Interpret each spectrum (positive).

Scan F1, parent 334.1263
334.1263 <1.00> C15H21NNaO6+ precursor | 317.0995 <0.17> C15H18NaO6+ (NH3 lost) | 270.1125 <0.12> | 205.1005 <0.08> | 276.1227 <0.07> C15H18NO4+ (H3NaO2 lost) | 288.1229 <0.07> | 201.1233 <0.06> | 228.1022 <0.06> C14H14NO2+ | 128.0706 <0.06> C6H10NO2+ | 216.1020 <0.06> C13H14NO2+
Tentative composition C15H21NNaO6+. A better scan would help confirm this. RT = 171 s

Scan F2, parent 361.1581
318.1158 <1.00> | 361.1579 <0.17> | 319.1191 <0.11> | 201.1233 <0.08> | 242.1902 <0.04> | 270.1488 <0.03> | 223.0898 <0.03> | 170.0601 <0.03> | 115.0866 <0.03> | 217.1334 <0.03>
Candidate ion formulas, none certain: C19H25N2O3S+ (score 0.42, explains 80%). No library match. RT = 165 s

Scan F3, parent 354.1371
354.1370 <1.00> C17H24NO5S+ precursor | 272.1644 <0.65> C17H22NO2+ (H2O3S lost) | 254.1538 <0.27> C17H20NO+ (H4O4S lost) | 336.1261 <0.10> C17H22NO4S+ (H2O lost) | 211.1440 <0.10> | 309.1807 <0.10> | 319.1652 <0.10> | 273.1679 <0.06> | 228.1745 <0.05> C16H22N+ | 202.0530 <0.05> C8H12NO3S+
Tentative composition C17H24NO5S+. RT = 148 s.
Possible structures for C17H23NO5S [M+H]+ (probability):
  6-(2,3,3-trimethyl-5-sulfoindol-1-ium-1-yl)hexanoic acid, CC1=[N+](CCCCCC(=O)O)c2ccc(S(=O)(=O)[O-])cc2C1(C)C, p=38%
  6-(3H-indol-5-yl)-4,4,5-trimethyl-3-sulfohexanoic acid, CC(Cc1ccc2c(c1)CC=N2)C(C)(C)C(CC(=O)O)S(=O)(=O)O, p=10%
  not listed, p=52%

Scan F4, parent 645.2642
334.1262 <1.00> C15H21NNaO6+ | 645.2723 <0.48> | 335.1300 <0.08> | 290.1366 <0.05> C14H21NNaO4+ | 317.0995 <0.05> | 294.1338 <0.05> C15H20NO5+ | 276.1231 <0.03> | 227.1392 <0.03> | 385.2450 <0.02> | 403.2552 <0.02>
Likely formula C15H21NO6 ([2M+Na]+, ion C30H42N2NaO12+). This ion alone may not settle the call. RT = 165 s

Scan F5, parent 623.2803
276.1230 <1.00> C15H18NO4+ | 294.1335 <0.92> C15H20NO5+ | 156.0655 <0.49> C7H10NO3+ | 312.1436 <0.38> C15H22NO6+ | 258.1125 <0.25> C15H16NO3+ | 277.1071 <0.23> C15H17O5+ | 259.0965 <0.22> C15H15O4+ | 198.0760 <0.21> C9H12NO4+ | 295.1176 <0.15> C15H19O6+ | 248.1281 <0.13> C14H18NO3+
Tentative composition C30H43N2O12+. This ion alone may not settle the call. RT = 165 s

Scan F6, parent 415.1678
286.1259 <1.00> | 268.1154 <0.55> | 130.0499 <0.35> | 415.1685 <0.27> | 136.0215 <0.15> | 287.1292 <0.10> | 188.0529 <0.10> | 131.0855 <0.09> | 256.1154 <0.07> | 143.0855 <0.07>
Losses from the precursor: C5H7NO3 to 286.1259. Candidate ion formulas, none certain: C22H27N2O4S+ (score 0.63, explains 100%). If right, neutral C22H26N2O4S, [M+H]+. If C22H27N2O4S+: assigned ions: 286.1259 C17H20NOS+, 268.1154 C17H18NS+, 256.1154 C16H18NS+, 188.0529 C11H10NS+, 143.0855 C11H11+, 136.0215 C7H6NS+, 131.0855 C10H11+, 130.0499 C5H8NO3+. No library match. RT = 159 s

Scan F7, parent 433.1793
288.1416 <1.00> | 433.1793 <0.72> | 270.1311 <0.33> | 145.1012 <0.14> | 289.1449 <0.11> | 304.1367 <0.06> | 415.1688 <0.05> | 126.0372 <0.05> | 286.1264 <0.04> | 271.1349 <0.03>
Candidate ion formulas, none certain: C22H29N2O5S+ (score 0.65, explains 98%). If right, neutral C22H28N2O5S, [M+H]+. If C22H29N2O5S+: fragments: 415.1688 C22H27N2O4S+, 304.1367 C17H22NO2S+, 288.1416 C17H22NOS+, 270.1311 C17H20NS+, 145.1012 C11H13+, 126.0372 C6H8NS+. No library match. RT = 168 s

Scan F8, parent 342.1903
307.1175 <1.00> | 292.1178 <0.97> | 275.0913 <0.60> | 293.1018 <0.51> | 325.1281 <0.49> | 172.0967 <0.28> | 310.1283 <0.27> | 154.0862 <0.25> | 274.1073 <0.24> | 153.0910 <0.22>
Formula: undetermined. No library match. RT = 148 s

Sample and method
Organism: Streptomyces sp.
Instrument: Q Exactive
This injection: extract: methanol; medium: ISP-2 agar; method: C18 reversed phase, positive mode DDA, Q Exactive; material: culture extract; time: 14 days
Dataset: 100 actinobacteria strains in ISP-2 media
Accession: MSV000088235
